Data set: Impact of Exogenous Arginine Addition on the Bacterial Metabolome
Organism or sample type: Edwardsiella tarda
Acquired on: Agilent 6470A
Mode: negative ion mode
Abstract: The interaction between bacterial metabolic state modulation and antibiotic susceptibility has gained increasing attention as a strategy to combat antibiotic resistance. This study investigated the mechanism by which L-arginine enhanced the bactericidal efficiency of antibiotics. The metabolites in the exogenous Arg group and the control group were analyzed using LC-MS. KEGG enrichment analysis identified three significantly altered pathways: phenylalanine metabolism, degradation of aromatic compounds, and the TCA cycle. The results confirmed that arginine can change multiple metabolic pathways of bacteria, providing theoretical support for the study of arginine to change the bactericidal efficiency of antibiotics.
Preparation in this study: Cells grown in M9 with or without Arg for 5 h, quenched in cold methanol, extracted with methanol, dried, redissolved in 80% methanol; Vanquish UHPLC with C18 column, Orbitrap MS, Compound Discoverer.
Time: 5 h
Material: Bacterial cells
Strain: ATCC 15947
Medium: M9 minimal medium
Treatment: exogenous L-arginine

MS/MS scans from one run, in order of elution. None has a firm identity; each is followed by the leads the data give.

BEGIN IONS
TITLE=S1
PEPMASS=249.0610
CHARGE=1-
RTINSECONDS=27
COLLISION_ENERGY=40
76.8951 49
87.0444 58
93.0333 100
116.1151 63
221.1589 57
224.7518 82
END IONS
Best ion formula, uncertain: C9H13O8-. This scan alone may not settle the call.

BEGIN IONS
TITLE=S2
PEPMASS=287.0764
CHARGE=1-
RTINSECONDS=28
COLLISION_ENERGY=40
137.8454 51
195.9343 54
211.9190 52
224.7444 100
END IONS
Best ion formula, uncertain: C12H15O8-. This ion alone may not settle the call. Much of the strong signal is not assigned to this ion.

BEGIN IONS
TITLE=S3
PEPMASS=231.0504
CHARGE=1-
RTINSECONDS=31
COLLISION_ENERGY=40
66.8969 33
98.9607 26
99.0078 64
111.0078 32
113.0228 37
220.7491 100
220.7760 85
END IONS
Reads as inorganic or metal-containing ion. Confidence 0.65. The spectrum may be mixed.

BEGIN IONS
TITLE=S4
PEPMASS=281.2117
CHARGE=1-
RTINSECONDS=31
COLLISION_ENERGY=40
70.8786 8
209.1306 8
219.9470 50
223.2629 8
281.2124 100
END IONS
Best ion formula, uncertain: C17H29O3-. This scan alone may not settle the call. The spectrum may be mixed.

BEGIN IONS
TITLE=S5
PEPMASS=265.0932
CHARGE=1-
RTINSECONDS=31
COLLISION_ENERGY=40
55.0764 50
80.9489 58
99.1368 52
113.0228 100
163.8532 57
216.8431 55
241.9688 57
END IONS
Best ion formula, uncertain: C10H17O8-. This scan alone may not settle the call. The spectrum may be mixed.

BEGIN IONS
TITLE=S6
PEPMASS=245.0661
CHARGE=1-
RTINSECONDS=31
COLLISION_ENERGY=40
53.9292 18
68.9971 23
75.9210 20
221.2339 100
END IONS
Best ion formula, uncertain: C10H13O7-. This ion alone may not settle the call. Much of the strong signal is not assigned to this ion. The spectrum may be mixed.

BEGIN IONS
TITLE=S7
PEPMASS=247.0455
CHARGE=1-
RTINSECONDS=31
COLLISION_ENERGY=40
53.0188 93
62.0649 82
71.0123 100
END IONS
Best ion formula, uncertain: C9H11O8-. This ion alone may not settle the call. The spectrum may be mixed.

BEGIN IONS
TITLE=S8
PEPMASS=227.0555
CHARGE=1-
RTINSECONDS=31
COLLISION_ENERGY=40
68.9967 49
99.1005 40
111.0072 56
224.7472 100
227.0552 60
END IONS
Best ion formula, uncertain: C10H11O6-. This scan alone may not settle the call. The spectrum may be mixed.

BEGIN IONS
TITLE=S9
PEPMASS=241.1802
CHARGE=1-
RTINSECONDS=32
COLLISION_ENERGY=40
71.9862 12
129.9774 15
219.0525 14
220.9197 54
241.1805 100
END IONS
Best ion formula, uncertain: C14H25O3-. This scan alone may not settle the call. The spectrum may be mixed.

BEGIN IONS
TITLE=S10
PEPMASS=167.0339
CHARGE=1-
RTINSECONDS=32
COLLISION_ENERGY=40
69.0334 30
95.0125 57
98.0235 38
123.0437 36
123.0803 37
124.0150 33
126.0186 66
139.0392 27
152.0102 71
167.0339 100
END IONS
Best ion formula, uncertain: C8H7O4-. Confidence 0.84. The spectrum may be mixed.
Peaks: m/z 167.0339 C8H7O4- precursor; m/z 139.0392 C7H7O3- (loss of CO); m/z 123.0437 C7H7O2- (loss of CO2); m/z 95.0125 C5H3O2- (loss of C3H4O2); m/z 69.0334 C4H5O- (loss of C4H2O3)

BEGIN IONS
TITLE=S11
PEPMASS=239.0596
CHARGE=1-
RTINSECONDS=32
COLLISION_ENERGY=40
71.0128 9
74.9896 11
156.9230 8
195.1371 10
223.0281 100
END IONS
Candidate ion formulas, none certain: C8H15O6S- 0.71. The first would be C8H16O6S as [M-H]-. If C8H15O6S-: fragment formulas: 223.0281 C7H11O6S-, 74.9896 C2H3OS-, 71.0128 C3H3O2-. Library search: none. The spectrum may be mixed.

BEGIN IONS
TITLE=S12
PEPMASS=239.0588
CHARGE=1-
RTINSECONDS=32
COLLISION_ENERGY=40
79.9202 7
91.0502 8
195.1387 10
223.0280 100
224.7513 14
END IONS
Candidate ion formulas, none certain: C11H12ClN2O2- 0.86. The first would be C11H13ClN2O2 as [M-H]-. If C11H12ClN2O2-: fragment formulas: 223.0280 C10H8ClN2O2-, 91.0502 C2H7N2O2-. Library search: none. The spectrum may be mixed.

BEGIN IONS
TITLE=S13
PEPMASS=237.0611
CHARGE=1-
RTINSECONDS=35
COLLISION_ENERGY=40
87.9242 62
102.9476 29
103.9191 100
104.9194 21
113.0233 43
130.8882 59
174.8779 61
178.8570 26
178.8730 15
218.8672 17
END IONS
Best ion formula, uncertain: C8H13O8-. This scan alone may not settle the call. Much of the strong signal is not assigned to this ion. The spectrum may be mixed.

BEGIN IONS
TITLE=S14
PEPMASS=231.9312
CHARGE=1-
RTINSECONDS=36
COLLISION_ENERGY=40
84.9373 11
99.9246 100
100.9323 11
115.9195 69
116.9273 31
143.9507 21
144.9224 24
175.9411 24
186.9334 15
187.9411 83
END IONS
Reads as inorganic or metal-containing ion. Confidence 0.80.

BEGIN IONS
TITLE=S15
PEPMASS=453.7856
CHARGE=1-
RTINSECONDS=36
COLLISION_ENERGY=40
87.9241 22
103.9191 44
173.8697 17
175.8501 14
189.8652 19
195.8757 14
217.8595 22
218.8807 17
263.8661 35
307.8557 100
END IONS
Reads as inorganic or metal-containing ion. Confidence 0.80.

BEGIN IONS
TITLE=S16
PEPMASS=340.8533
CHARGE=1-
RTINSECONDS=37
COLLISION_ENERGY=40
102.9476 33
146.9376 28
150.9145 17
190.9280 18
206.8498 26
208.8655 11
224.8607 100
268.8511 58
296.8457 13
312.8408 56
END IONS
Reads as inorganic or metal-containing ion. Confidence 0.80. The spectrum may be mixed.

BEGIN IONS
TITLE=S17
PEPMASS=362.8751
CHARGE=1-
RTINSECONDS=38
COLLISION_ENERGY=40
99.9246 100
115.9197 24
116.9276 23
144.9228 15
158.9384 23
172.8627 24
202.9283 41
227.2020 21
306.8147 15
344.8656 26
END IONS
Reads as inorganic or metal-containing ion. Confidence 0.80.

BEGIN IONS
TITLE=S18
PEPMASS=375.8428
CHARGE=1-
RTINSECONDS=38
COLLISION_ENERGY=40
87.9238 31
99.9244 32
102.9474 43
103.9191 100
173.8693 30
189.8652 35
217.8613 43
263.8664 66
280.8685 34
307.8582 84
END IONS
Reads as inorganic or metal-containing ion. Confidence 0.80.

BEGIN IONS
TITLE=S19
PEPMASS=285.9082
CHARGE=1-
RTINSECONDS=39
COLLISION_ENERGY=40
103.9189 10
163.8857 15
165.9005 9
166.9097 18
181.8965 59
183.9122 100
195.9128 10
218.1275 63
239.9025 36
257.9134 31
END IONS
Reads as inorganic or metal-containing ion. Confidence 0.80.

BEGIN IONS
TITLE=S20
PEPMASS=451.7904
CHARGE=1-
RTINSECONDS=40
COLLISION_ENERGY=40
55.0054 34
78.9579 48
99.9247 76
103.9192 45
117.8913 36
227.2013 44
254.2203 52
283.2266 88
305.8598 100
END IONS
Reads as inorganic or metal-containing ion. Confidence 0.80.

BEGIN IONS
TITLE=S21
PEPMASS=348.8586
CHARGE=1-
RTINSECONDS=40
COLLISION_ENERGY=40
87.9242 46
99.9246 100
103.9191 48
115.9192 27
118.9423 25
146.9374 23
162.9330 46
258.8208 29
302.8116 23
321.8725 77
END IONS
Reads as inorganic or metal-containing ion. Confidence 0.80.

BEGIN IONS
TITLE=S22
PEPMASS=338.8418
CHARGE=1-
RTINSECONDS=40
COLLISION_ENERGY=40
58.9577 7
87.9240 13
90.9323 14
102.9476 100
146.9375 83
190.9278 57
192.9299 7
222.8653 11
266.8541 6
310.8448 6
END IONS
Reads as inorganic or metal-containing ion. Confidence 0.80. The spectrum may be mixed.

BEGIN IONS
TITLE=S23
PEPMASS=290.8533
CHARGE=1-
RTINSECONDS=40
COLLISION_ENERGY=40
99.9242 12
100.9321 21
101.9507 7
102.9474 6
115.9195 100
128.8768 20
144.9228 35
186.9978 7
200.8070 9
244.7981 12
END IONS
Reads as inorganic or metal-containing ion. Confidence 0.80.

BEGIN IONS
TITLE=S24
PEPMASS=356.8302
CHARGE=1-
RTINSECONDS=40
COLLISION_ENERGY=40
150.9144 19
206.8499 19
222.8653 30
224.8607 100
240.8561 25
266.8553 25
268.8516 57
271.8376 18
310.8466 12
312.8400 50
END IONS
Reads as inorganic or metal-containing ion. Confidence 0.80.

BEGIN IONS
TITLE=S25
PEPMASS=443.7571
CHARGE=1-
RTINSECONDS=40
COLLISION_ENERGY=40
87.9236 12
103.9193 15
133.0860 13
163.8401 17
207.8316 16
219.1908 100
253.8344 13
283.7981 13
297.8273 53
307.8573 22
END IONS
Reads as inorganic or metal-containing ion. Confidence 0.65.

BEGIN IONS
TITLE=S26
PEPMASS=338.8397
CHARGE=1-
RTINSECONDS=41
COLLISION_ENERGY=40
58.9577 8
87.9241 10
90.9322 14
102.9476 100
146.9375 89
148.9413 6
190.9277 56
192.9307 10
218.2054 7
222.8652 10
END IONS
Reads as inorganic or metal-containing ion. Confidence 0.80. The spectrum may be mixed.

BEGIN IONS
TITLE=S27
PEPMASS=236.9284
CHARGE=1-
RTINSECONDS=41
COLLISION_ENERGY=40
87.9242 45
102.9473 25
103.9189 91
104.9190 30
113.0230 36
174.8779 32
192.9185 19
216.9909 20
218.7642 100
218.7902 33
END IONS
Reads as inorganic or metal-containing ion. Confidence 0.65. The spectrum may be mixed.

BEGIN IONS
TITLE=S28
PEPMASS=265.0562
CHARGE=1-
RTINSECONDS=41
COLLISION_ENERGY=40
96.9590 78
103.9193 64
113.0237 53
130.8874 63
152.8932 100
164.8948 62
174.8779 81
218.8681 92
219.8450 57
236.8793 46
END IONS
Reads as inorganic or metal-containing ion. Confidence 0.80. The spectrum may be mixed.

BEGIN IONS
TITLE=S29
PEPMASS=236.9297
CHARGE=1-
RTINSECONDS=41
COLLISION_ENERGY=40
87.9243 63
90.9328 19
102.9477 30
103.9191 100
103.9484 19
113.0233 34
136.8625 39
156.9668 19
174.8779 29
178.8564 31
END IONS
Reads as inorganic or metal-containing ion. Confidence 0.80. The spectrum may be mixed.

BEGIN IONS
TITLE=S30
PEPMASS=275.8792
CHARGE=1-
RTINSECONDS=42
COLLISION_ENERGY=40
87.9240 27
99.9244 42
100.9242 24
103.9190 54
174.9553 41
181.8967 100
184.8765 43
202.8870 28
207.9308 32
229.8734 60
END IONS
Reads as inorganic or metal-containing ion. Confidence 0.80. The spectrum may be mixed.
